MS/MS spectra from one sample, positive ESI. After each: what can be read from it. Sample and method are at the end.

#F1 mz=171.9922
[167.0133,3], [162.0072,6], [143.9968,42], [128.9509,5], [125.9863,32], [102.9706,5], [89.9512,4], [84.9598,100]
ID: Reads as inorganic or metal-containing ion. RT = 1.6 min

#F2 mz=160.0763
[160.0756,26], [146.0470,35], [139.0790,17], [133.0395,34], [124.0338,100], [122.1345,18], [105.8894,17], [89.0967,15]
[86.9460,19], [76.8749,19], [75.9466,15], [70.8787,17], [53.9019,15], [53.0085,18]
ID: Ion formula probably C10H10NO+. Some main peaks are unassigned, so the spectrum may be mixed. RT = 1.8 min

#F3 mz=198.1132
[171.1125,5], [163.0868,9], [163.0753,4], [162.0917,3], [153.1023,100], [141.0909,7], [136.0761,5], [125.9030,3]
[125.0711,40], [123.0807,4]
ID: Ion formula probably C10H16NO3+. This spectrum alone may not be enough to confirm it. Some main peaks are unassigned, so the spectrum may be mixed. RT = 2.4 min

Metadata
Organism: Rhodococcus
Run details: strain: KRD196
Dataset: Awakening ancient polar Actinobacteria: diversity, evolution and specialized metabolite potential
